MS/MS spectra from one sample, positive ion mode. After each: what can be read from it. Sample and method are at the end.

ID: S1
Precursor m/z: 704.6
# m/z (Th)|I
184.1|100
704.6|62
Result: Tentative composition C39H79NO7P+. This scan alone may not settle the call. Retention time: 66 s.

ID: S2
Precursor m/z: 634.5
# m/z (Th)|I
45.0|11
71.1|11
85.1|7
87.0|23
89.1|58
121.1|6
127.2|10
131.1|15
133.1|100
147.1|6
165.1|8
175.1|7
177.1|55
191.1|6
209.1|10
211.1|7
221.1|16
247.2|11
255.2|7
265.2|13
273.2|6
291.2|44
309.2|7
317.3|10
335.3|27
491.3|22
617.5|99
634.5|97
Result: Tentative composition C34H69NO7P+. This spectrum alone may not be enough to confirm it. Retention time: 39 s.

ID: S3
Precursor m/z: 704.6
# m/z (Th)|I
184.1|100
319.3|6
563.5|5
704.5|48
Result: Tentatively the lipid PC O-31:1 (C39H78NO7P, [M+H]+). Retention time: 50 s.

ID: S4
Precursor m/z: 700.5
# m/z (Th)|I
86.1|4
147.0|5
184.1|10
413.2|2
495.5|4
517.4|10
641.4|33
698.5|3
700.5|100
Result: Probably PC O-29:0, C37H76NO7P, as [M+Na]+. This scan alone may not settle the call. Retention time: 116 s.

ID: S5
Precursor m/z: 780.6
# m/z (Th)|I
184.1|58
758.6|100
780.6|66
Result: Tentative composition C45H83NO7P+. Retention time: 53 s.

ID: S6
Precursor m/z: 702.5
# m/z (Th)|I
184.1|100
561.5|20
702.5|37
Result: Tentative composition C39H77NO7P+. Retention time: 58 s.

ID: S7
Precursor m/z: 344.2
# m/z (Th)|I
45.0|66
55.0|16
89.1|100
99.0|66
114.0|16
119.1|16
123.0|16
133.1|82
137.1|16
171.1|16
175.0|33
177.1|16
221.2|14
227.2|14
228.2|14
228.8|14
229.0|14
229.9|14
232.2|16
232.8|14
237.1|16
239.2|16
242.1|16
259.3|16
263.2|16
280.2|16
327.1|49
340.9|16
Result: Tentative composition C18H34NO5+. This spectrum alone may not be enough to confirm it. Retention time: 70 s.

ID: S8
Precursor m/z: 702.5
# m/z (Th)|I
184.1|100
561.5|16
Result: Tentative composition C39H77NO7P+. This scan alone may not settle the call. Retention time: 65 s.

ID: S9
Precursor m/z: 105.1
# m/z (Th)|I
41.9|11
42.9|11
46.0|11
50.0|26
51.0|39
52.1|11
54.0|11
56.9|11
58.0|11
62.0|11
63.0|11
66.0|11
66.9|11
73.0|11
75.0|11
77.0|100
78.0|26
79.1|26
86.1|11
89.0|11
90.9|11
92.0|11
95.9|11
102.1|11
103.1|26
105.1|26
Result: Tentative composition C5H13S+. Retention time: 36 s.

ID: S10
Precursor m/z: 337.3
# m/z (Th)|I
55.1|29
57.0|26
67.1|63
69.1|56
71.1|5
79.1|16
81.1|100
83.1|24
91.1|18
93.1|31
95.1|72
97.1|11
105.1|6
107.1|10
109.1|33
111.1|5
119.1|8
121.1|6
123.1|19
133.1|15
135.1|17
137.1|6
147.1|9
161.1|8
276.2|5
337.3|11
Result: Tentative composition C20H37N2O2+. Retention time: 38 s.

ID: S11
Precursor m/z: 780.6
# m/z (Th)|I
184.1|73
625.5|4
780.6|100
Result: Tentative composition C45H83NO7P+. This scan alone may not settle the call. Retention time: 48 s.

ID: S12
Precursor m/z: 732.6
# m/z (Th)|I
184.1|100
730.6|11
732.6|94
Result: Tentative composition C41H83NO7P+. This spectrum alone may not be enough to confirm it. Retention time: 53 s.

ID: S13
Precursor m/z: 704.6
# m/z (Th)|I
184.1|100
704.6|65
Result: Tentative composition C39H79NO7P+. This scan alone may not settle the call. Retention time: 63 s.

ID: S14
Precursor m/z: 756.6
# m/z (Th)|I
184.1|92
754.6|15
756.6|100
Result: Tentative composition C43H83NO7P+. This scan alone may not settle the call. Retention time: 48 s.

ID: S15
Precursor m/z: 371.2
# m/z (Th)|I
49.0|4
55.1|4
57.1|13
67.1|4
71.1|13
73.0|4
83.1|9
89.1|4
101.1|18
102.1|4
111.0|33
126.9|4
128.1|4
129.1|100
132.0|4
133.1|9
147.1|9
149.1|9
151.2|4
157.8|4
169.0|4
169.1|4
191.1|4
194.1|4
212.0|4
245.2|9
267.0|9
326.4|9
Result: Tentative composition C20H35O6+. Retention time: 77 s.

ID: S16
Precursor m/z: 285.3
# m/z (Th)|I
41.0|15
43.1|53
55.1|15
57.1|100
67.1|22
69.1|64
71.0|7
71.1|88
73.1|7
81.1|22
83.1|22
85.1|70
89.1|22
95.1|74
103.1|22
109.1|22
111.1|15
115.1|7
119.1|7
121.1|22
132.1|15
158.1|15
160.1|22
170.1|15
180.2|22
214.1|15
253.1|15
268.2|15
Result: Tentative composition C16H33N2O2+. Retention time: 40 s.

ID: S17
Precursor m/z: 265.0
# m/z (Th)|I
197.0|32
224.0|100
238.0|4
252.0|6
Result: Reads as inorganic or metal-containing ion. Retention time: 28 s.

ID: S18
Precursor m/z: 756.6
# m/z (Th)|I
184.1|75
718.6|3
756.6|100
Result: Tentative composition C43H83NO7P+. Retention time: 53 s.

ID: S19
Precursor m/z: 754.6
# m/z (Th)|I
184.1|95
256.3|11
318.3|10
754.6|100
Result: Tentative composition C43H81NO7P+. This spectrum alone may not be enough to confirm it. Retention time: 48 s.

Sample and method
Sample origin: Homo sapiens
MS platform: ABI Sciex 6600 TripleTOF
Genotype: YEATS9 knockdown
Strain: MCF-7
Material: breast cancer cells
Run details: sample source: MCF-7 cell
Title: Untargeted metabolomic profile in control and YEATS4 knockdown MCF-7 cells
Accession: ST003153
